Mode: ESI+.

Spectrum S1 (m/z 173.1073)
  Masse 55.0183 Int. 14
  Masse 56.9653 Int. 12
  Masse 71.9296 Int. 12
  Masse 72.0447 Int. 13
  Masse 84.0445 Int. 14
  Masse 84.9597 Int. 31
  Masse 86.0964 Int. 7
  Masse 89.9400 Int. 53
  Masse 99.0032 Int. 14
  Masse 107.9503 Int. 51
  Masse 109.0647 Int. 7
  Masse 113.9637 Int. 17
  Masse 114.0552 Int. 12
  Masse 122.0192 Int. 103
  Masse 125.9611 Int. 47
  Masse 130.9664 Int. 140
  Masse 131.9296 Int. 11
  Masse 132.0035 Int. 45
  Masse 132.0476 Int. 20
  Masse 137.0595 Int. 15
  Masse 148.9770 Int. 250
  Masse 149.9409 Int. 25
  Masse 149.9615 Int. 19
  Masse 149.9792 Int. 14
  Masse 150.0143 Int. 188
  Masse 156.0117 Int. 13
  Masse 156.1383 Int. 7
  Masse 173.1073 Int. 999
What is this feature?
Unknown. Retention time: 46 s.

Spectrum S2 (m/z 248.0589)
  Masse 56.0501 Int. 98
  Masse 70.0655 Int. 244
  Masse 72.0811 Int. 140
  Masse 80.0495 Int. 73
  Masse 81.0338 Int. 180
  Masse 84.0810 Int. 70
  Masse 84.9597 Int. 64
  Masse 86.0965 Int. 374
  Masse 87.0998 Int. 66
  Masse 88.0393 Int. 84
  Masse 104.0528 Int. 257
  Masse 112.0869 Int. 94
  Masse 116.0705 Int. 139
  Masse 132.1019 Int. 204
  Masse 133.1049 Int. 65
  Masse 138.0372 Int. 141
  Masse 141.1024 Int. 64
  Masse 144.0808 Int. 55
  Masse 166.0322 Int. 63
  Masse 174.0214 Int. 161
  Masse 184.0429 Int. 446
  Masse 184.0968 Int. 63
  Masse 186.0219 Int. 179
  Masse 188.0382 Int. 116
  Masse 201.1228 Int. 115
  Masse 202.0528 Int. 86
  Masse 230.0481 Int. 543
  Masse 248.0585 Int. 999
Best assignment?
Likely formula C9H13NO5S ([M+H]+, ion C9H14NO5S+). Estimated probability 0.76. Retention time: 46 s.
Fragment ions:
  248.0585: C9H14NO5S+ precursor
  230.0481: C9H12NO4S+ loss of H2O
  202.0528: C8H12NO3S+ loss of CH2O2
  188.0382: C7H10NO3S+ loss of C2H4O2
  186.0219: C7H8NO3S+ loss of C2H6O2
  184.0968: C9H14NO3+ loss of O2S
  184.0429: C8H10NO2S+ loss of CH2O2 + H2O
  174.0214: C6H8NO3S+ loss of C3H6O2
  166.0322: C8H8NOS+ loss of CH6O4
  138.0372: C7H8NS+
  132.1019: C6H14NO2+
  116.0705: C5H10NO2+
  104.0528: C4H10NS+
  88.0393: C3H6NO2+
  86.0965: C5H12N+
  84.0810: C5H10N+
  81.0338: C5H5O+
  80.0495: C5H6N+
  72.0811: C4H10N+
  70.0655: C4H8N+
  56.0501: C3H6N+

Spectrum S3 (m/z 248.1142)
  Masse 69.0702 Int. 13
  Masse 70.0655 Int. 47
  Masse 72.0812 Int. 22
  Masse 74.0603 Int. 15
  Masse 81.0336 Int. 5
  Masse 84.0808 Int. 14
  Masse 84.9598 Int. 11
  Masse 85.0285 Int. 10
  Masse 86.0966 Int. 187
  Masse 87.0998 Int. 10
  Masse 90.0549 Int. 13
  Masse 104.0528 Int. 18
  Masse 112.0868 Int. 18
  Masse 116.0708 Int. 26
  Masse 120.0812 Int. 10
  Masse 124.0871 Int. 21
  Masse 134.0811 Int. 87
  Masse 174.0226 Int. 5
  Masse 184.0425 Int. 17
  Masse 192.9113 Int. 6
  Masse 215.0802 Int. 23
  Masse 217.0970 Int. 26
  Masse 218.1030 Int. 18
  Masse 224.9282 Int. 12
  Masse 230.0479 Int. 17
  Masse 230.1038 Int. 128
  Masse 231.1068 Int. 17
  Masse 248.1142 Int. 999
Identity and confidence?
Tentative composition C11H14N5O2+. A better scan would help confirm this. Estimated probability 0.73. Retention time: 54 s.
Fragment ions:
  248.1142: C11H14N5O2+ precursor
  230.1038: C11H12N5O+ loss of H2O
  218.1030: C10H12N5O+ loss of CH2O
  217.0970: C10H11N5O+•
  215.0802: C10H9N5O+•
  124.0871: C6H10N3+
  116.0708: C5H10NO2+
  112.0868: C5H10N3+
  90.0549: C3H8NO2+
  85.0285: C4H5O2+
  84.0808: C5H10N+
  74.0603: C3H8NO+
  72.0812: C4H10N+
  70.0655: C4H8N+
  69.0702: C5H9+

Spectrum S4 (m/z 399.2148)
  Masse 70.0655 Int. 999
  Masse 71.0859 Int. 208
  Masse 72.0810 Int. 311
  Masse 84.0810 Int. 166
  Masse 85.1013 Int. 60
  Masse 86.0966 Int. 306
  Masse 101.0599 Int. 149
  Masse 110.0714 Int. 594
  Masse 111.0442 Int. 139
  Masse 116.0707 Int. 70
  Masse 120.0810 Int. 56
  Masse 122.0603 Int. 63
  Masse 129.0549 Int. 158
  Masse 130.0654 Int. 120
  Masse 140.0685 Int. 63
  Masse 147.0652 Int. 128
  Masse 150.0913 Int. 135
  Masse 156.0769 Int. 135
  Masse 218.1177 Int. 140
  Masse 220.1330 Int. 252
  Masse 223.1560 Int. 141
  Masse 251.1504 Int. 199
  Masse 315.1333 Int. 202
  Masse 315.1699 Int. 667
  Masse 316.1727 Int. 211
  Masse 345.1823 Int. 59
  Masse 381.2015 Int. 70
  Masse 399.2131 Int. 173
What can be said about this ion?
Tentative composition C19H31N2O7+. Estimated probability 0.54. Retention time: 56 s.
Fragment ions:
  399.2131: C19H31N2O7+ precursor
  381.2015: C19H29N2O6+ loss of H2O
  345.1823: C19H25N2O4+ loss of 3 H2O
  315.1699: C18H23N2O3+ loss of CH8O4
  315.1333: C17H19N2O4+ loss of C2H12O3
  251.1504: C11H23O6+
  223.1560: C13H21NO2+•
  220.1330: C13H18NO2+
  218.1177: C13H16NO2+
  150.0913: C9H12NO+
  147.0652: C6H11O4+
  130.0654: C9H8N+
  129.0549: C6H9O3+
  122.0603: C7H8NO+
  116.0707: C5H10NO2+
  111.0442: C6H7O2+
  101.0599: C5H9O2+
  86.0966: C5H12N+
  85.1013: C6H13+
  84.0810: C5H10N+
  72.0810: C4H10N+
  71.0859: C5H11+
  70.0655: C4H8N+

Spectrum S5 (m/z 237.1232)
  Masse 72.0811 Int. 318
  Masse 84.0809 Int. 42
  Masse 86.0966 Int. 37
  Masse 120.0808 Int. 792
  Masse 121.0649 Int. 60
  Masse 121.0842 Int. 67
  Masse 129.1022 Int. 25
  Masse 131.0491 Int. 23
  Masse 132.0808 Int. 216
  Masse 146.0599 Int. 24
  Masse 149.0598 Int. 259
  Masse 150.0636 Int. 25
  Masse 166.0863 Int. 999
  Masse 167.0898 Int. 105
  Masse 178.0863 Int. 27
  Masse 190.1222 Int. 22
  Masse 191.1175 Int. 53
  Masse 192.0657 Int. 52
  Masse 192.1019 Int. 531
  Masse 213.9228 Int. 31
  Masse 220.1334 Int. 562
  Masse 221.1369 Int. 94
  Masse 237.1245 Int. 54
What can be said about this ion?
Likely formula C12H16N2O3 ([M+H]+, ion C12H17N2O3+). Class: Carboxylic acids and derivatives. A better scan would help confirm this. Estimated probability 0.91. Retention time: 61 s.
Fragment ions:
  237.1245: C12H17N2O3+ precursor
  192.1019: C11H14NO2+ loss of CH3NO
  192.0657: C10H10NO3+ loss of C2H7N
  191.1175: C11H15N2O+ loss of CH2O2
  166.0863: C9H12NO2+ loss of C3H5NO
  149.0598: C9H9O2+ loss of C3H8N2O
  132.0808: C9H10N+
  121.0649: C8H9O+
  84.0809: C5H10N+
  72.0811: C4H10N+

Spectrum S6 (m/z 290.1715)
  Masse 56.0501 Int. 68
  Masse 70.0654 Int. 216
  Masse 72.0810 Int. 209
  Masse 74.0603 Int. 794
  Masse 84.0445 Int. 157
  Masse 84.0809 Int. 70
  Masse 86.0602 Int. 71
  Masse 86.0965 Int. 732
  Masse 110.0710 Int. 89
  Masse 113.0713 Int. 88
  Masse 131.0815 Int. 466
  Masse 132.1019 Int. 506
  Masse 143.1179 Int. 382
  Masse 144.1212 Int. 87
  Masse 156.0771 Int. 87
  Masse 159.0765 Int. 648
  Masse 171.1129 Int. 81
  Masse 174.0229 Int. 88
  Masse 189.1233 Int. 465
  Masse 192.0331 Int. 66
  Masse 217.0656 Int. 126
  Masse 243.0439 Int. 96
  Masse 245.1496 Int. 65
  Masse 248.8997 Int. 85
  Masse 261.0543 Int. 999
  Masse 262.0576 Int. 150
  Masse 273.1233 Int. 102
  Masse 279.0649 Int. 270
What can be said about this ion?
Likely formula C12H23N3O5 ([M+H]+, ion C12H24N3O5+). Estimated probability 1.00. Retention time: 63 s.
Fragment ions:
  245.1496: C11H21N2O4+ loss of CH3NO
  189.1233: C8H17N2O3+
  171.1129: C8H15N2O2+
  159.0765: C6H11N2O3+
  156.0771: C6H10N3O2+
  143.1179: C7H15N2O+
  132.1019: C6H14NO2+
  131.0815: C5H11N2O2+
  113.0713: C5H9N2O+
  110.0710: C5H8N3+
  86.0965: C5H12N+
  86.0602: C4H8NO+
  84.0809: C5H10N+
  84.0445: C4H6NO+
  74.0603: C3H8NO+
  72.0810: C4H10N+
  70.0654: C4H8N+
  56.0501: C3H6N+

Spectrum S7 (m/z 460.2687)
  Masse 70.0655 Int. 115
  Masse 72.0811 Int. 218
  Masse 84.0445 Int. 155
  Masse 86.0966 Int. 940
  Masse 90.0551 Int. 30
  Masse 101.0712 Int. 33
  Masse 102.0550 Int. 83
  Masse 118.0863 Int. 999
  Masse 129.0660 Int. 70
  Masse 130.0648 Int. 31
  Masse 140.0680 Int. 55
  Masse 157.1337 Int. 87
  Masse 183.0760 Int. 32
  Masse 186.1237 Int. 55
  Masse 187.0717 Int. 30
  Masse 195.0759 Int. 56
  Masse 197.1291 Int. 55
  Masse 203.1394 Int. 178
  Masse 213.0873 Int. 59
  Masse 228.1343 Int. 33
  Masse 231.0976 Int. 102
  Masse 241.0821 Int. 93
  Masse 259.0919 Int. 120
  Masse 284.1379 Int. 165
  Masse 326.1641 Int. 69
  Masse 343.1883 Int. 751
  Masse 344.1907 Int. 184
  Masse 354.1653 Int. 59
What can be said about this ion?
Small ions: 118.0863 C5H12NO2+, 102.0550 C4H8NO2+, 86.0966 C5H12N+, 84.0445 C4H6NO+, 72.0811 C4H10N+, 70.0655 C4H8N+. Retention time: 64 s.

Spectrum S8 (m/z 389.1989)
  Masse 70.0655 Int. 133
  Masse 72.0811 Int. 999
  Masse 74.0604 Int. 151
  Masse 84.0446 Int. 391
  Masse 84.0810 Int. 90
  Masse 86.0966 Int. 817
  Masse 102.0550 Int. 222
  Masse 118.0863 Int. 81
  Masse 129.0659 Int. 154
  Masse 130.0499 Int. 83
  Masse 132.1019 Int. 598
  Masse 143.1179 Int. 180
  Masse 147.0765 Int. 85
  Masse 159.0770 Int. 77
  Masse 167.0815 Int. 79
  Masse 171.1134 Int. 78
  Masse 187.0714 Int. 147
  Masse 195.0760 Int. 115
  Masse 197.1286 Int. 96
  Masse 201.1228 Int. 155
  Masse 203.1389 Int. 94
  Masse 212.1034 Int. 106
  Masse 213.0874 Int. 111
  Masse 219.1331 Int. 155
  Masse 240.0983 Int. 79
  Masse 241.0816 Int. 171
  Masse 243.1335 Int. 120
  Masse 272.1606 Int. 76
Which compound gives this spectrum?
Small ions: 130.0499 C5H8NO3+, 129.0659 C5H9N2O2+, 118.0863 C5H12NO2+, 102.0550 C4H8NO2+, 86.0966 C5H12N+, 84.0810 C5H10N+, 84.0446 C4H6NO+, 74.0604 C3H8NO+, 72.0811 C4H10N+, 70.0655 C4H8N+. Retention time: 66 s.

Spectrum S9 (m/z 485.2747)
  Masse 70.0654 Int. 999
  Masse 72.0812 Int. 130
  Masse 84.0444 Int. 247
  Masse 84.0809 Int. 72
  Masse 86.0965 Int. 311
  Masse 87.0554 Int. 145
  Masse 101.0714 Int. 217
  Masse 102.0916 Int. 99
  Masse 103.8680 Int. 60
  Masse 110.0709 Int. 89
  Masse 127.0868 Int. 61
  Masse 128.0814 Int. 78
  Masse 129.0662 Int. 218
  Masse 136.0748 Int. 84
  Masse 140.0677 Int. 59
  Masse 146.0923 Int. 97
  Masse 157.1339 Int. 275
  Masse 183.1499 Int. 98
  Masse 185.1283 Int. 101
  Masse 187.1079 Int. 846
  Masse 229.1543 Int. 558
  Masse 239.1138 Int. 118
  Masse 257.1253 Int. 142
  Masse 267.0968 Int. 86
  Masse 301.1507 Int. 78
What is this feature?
Likely formula C21H36N6O7 ([M+H]+, ion C21H37N6O7+). A better scan would help confirm this. Estimated probability 0.79. Retention time: 79 s.
Fragment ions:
  301.1507: C12H21N4O5+
  267.0968: C12H15N2O5+
  257.1253: C10H17N4O4+
  229.1543: C11H21N2O3+
  187.1079: C8H15N2O3+
  185.1283: C9H17N2O2+
  183.1499: C10H19N2O+
  157.1339: C8H17N2O+
  146.0923: C5H12N3O2+
  136.0748: C8H10NO+
  129.0662: C5H9N2O2+
  128.0814: C5H10N3O+
  127.0868: C6H11N2O+
  110.0709: C5H8N3+
  102.0916: C5H12NO+
  101.0714: C4H9N2O+
  87.0554: C3H7N2O+
  86.0965: C5H12N+
  84.0809: C5H10N+
  84.0444: C4H6NO+
  72.0812: C4H10N+
  70.0654: C4H8N+
Ranked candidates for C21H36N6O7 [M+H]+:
  CCC(C)C(NC(=O)C1CCCN1C(=O)C(CCC(N)=O)NC(=O)C(N)CCC(N)=O)C(=O)O (in silico) 8%
  CC(C)CC(NC(=O)C1CCCN1C(=O)C(CCC(N)=O)NC(=O)C(N)CCC(N)=O)C(=O)O (in silico) 5%
  not listed 87%

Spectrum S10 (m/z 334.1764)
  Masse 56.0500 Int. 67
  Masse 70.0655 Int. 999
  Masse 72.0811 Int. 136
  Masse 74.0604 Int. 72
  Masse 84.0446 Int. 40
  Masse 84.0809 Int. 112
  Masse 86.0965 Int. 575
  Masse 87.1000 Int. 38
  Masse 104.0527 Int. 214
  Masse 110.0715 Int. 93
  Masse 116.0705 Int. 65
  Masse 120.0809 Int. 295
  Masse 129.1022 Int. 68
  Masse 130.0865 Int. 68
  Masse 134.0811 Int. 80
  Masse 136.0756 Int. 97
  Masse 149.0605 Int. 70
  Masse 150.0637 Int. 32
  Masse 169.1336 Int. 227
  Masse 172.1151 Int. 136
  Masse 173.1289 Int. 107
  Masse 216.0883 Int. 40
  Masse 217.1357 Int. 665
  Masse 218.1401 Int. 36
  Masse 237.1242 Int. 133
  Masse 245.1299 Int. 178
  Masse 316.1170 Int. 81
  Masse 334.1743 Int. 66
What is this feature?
Tentative composition C17H24N3O4+. Estimated probability 0.64. Retention time: 85 s.
Fragment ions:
  334.1743: C17H24N3O4+ precursor
  245.1299: C14H17N2O2+ loss of C3H7NO2
  237.1242: C12H17N2O3+ loss of C5H7NO
  173.1289: C8H17N2O2+
  169.1336: C9H17N2O+
  149.0605: C9H9O2+
  136.0756: C8H10NO+
  134.0811: C5H12NO3+
  130.0865: C6H12NO2+
  129.1022: C6H13N2O+
  116.0705: C5H10NO2+
  110.0715: C5H8N3+
  86.0965: C5H12N+
  84.0809: C5H10N+
  84.0446: C4H6NO+
  74.0604: C3H8NO+
  72.0811: C4H10N+
  70.0655: C4H8N+
  56.0500: C3H6N+

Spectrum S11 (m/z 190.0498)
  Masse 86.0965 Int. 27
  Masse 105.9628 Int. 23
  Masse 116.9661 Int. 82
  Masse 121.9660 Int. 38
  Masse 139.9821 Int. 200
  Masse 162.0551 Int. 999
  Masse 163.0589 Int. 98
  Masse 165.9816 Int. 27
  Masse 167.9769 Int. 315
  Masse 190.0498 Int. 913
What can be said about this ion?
Likely Kynurenic acid, O=C(O)c1cc(=O)c2ccccc2[nH]1 (C10H7NO3, [M+H]+). Estimated probability 0.84. Retention time: 86 s.
Fragment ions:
  190.0498: C10H8NO3+ precursor
  162.0551: C9H8NO2+ loss of CO
Ranked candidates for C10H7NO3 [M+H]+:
  Kynurenic acid, O=C(O)c1cc(=O)c2ccccc2[nH]1 84%
  not listed 16%

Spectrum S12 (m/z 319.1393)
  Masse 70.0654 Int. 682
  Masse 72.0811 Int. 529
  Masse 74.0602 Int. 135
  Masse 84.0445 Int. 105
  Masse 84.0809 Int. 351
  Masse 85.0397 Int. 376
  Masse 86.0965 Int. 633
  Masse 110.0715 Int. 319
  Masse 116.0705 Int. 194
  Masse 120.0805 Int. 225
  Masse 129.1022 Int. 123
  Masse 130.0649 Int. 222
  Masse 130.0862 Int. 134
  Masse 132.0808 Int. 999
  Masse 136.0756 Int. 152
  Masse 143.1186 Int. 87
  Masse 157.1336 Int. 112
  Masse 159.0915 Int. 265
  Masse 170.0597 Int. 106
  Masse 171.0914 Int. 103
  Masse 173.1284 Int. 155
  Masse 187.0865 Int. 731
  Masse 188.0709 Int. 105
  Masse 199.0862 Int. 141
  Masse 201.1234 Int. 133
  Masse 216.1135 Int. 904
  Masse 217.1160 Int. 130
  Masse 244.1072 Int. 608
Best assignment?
[M+H]+ of C15H18N4O4; probably NCC(=O)NC(Cc1c[nH]c2ccccc12)C(=O)NCC(=O)O or a near isomer. Estimated probability 0.75. Retention time: 88 s.
Fragment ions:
  244.1072: C13H14N3O2+ loss of C2H5NO2
  216.1135: C12H14N3O+
  199.0862: C12H11N2O+
  188.0709: C11H10NO2+
  187.0865: C11H11N2O+
  171.0914: C11H11N2+
  170.0597: C11H8NO+
  159.0915: C10H11N2+
  143.1186: C7H15N2O+
  136.0756: C8H10NO+
  132.0808: C9H10N+
  130.0862: C6H12NO2+
  130.0649: C9H8N+
  129.1022: C6H13N2O+
  116.0705: C5H10NO2+
  110.0715: C5H8N3+
  86.0965: C5H12N+
  85.0397: C3H5N2O+
  84.0809: C5H10N+
  84.0445: C4H6NO+
  74.0602: C3H8NO+
  72.0811: C4H10N+
  70.0654: C4H8N+
Ranked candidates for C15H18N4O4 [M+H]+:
  NCC(=O)NC(Cc1c[nH]c2ccccc12)C(=O)NCC(=O)O 75%
  NC(Cc1c[nH]c2ccccc12)C(=O)NCC(=O)NCC(=O)O 4%
  not listed 21%

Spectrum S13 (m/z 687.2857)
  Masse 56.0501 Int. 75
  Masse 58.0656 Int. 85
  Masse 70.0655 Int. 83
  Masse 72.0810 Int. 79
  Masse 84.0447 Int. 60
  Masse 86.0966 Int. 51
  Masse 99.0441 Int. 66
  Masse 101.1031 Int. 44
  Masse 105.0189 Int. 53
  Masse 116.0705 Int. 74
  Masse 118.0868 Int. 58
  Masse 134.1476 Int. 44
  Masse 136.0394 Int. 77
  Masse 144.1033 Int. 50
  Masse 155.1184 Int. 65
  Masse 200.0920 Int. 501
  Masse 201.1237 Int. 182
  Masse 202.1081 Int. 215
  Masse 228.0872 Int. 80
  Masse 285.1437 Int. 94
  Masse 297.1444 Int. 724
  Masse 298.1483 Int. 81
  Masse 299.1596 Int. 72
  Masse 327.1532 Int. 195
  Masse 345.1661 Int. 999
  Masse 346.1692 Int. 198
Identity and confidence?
Small ions: 155.1184 C8H15N2O+, 118.0868 C5H12NO2+, 116.0705 C5H10NO2+, 105.0189 C3H5O4+, 86.0966 C5H12N+, 84.0447 C4H6NO+, 72.0810 C4H10N+, 70.0655 C4H8N+, 58.0656 C3H8N+, 56.0501 C3H6N+. Retention time: 90 s.

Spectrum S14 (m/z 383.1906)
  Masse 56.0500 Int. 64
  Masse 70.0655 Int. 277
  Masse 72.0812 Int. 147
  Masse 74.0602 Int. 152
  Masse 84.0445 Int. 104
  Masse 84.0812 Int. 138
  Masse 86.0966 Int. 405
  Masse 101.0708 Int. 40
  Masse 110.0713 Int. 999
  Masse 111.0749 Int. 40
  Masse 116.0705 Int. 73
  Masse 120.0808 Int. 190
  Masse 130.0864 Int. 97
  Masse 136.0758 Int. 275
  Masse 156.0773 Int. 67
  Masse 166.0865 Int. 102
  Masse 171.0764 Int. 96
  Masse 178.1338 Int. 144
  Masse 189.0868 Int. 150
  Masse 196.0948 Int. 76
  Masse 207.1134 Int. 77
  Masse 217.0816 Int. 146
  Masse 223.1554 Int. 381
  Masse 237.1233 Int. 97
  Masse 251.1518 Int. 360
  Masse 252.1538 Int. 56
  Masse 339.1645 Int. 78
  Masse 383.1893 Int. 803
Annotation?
Small ions: 171.0764 C7H11N2O3+, 130.0864 C6H12NO2+, 116.0705 C5H10NO2+, 86.0966 C5H12N+, 84.0812 C5H10N+, 84.0445 C4H6NO+, 74.0602 C3H8NO+, 72.0812 C4H10N+, 70.0655 C4H8N+, 56.0500 C3H6N+. Candidate ion formulas, none certain: C17H27N4O6+ (score 0.10, explains 100%). Retention time: 90 s.

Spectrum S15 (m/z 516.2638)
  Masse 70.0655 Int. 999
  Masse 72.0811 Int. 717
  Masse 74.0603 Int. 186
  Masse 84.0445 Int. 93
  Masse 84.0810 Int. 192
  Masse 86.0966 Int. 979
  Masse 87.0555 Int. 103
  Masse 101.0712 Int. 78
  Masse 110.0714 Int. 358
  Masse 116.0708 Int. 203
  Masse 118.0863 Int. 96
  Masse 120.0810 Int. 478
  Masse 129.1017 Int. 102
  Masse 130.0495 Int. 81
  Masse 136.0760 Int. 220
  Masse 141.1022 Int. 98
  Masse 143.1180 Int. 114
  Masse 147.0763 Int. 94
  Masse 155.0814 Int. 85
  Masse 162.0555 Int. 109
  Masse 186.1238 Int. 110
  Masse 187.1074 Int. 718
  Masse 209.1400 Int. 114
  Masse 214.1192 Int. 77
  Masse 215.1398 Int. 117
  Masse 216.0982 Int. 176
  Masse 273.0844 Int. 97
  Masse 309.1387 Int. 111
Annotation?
Tentative composition C22H38N5O9+. This ion alone may not settle the call. Estimated probability 0.53. Retention time: 94 s.
Fragment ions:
  309.1387: C10H21N4O7+
  216.0982: C8H14N3O4+
  215.1398: C10H19N2O3+
  214.1192: C9H16N3O3+
  209.1400: C10H17N4O+
  187.1074: C8H15N2O3+
  186.1238: C8H16N3O2+
  162.0555: C9H8NO2+
  155.0814: C7H11N2O2+
  147.0763: C5H11N2O3+
  143.1180: C7H15N2O+
  141.1022: C7H13N2O+
  136.0760: C8H10NO+
  130.0495: C5H8NO3+
  129.1017: C6H13N2O+
  118.0863: C5H12NO2+
  116.0708: C5H10NO2+
  110.0714: C5H8N3+
  101.0712: C4H9N2O+
  87.0555: C3H7N2O+
  86.0966: C5H12N+
  84.0810: C5H10N+
  84.0445: C4H6NO+
  74.0603: C3H8NO+
  72.0811: C4H10N+
  70.0655: C4H8N+

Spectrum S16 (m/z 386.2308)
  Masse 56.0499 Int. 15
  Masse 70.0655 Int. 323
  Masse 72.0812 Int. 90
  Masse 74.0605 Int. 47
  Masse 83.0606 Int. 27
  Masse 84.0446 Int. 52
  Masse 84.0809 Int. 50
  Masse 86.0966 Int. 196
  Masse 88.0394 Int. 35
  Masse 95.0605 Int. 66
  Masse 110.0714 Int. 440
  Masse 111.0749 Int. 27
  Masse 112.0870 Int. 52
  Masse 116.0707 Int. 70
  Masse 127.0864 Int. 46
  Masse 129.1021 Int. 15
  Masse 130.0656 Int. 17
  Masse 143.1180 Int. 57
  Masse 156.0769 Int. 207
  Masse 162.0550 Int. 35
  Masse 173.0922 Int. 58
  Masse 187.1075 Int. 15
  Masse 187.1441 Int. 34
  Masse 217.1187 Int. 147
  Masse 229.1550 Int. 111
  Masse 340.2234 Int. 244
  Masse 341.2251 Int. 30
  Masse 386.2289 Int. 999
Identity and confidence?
Likely formula C18H31N3O6 ([M+H]+, ion C18H32N3O6+). Estimated probability 0.84. Retention time: 95 s.
Fragment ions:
  386.2289: C18H32N3O6+ precursor
  340.2234: C17H30N3O4+ loss of CH2O2
  229.1550: C11H21N2O3+
  217.1187: C9H17N2O4+
  187.1441: C9H19N2O2+
  173.0922: C7H13N2O3+
  162.0550: C9H8NO2+
  156.0769: C6H10N3O2+
  143.1180: C7H15N2O+
  127.0864: C6H11N2O+
  116.0707: C5H10NO2+
  112.0870: C5H10N3+
  110.0714: C5H8N3+
  95.0605: C5H7N2+
  88.0394: C3H6NO2+
  86.0966: C5H12N+
  84.0809: C5H10N+
  84.0446: C4H6NO+
  83.0606: C4H7N2+
  74.0605: C3H8NO+
  72.0812: C4H10N+
  70.0655: C4H8N+

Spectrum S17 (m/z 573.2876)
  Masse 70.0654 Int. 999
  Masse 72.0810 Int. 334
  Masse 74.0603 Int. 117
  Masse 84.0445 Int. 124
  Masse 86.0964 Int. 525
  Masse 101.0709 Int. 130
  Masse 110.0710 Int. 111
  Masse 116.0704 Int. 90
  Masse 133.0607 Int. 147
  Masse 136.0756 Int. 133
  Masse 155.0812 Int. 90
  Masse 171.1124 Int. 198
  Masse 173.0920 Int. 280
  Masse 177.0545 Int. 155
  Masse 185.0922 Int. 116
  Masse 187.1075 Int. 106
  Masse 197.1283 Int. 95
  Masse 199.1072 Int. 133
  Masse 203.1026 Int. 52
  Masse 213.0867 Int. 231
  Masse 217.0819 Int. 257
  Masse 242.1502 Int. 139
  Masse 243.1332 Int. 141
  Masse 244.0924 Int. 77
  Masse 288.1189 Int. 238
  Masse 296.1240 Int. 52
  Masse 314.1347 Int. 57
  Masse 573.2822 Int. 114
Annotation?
Small ions: 116.0704 C5H10NO2+, 110.0710 C5H8N3+, 101.0709 C4H9N2O+, 86.0964 C5H12N+, 84.0445 C4H6NO+, 74.0603 C3H8NO+, 72.0810 C4H10N+, 70.0654 C4H8N+. Retention time: 103 s.

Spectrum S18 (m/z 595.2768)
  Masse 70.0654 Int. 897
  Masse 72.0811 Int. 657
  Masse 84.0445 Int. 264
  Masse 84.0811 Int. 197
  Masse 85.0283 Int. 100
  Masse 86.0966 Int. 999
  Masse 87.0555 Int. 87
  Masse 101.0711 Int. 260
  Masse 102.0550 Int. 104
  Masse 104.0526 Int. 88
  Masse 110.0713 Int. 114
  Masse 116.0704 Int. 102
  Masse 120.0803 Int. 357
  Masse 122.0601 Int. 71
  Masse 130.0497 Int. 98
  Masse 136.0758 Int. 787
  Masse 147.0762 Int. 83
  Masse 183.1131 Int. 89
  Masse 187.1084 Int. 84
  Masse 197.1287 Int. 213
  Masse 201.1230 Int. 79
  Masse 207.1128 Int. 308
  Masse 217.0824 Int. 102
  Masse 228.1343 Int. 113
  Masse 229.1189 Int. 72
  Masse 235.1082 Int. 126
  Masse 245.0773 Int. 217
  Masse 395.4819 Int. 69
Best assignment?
Small ions: 147.0762 C5H11N2O3+, 130.0497 C5H8NO3+, 116.0704 C5H10NO2+, 102.0550 C4H8NO2+, 101.0711 C4H9N2O+, 87.0555 C3H7N2O+, 86.0966 C5H12N+, 85.0283 C4H5O2+, 84.0811 C5H10N+, 84.0445 C4H6NO+, 72.0811 C4H10N+, 70.0654 C4H8N+. Retention time: 106 s.

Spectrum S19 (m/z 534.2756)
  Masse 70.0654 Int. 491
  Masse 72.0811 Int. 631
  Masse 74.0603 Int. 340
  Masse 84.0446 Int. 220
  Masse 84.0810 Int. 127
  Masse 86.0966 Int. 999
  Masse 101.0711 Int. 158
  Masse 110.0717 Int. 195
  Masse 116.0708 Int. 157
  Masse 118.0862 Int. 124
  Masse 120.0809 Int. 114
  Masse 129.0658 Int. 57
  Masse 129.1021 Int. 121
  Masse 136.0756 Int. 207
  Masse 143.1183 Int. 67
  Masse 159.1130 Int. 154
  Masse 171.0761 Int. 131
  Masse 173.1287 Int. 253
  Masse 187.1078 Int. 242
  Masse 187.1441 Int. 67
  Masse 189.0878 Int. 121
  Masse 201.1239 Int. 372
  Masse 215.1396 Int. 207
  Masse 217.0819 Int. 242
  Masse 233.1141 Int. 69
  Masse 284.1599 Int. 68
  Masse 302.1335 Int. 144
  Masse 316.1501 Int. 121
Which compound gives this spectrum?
Likely formula C22H39N5O10 ([M+H]+, ion C22H40N5O10+). Estimated probability 0.82. Retention time: 109 s.
Fragment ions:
  316.1501: C13H22N3O6+
  302.1335: C12H20N3O6+
  284.1599: C13H22N3O4+
  233.1141: C9H17N2O5+
  217.0819: C8H13N2O5+
  215.1396: C10H19N2O3+
  201.1239: C9H17N2O3+
  189.0878: C7H13N2O4+
  187.1441: C9H19N2O2+
  187.1078: C8H15N2O3+
  173.1287: C8H17N2O2+
  171.0761: C7H11N2O3+
  159.1130: C7H15N2O2+
  143.1183: C7H15N2O+
  136.0756: C8H10NO+
  129.1021: C6H13N2O+
  129.0658: C5H9N2O2+
  118.0862: C5H12NO2+
  116.0708: C5H10NO2+
  110.0717: C5H8N3+
  101.0711: C4H9N2O+
  86.0966: C5H12N+
  84.0810: C5H10N+
  84.0446: C4H6NO+
  74.0603: C3H8NO+
  72.0811: C4H10N+
  70.0654: C4H8N+

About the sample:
Organism or sample type: Mus musculus
Instrument: Q Exactive
Preparation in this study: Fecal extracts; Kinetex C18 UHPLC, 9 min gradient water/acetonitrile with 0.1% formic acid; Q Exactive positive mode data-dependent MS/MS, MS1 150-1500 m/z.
Material: feces
Method: C18 UHPLC, Q Exactive, positive mode
Strain: C57BL/6N
Project: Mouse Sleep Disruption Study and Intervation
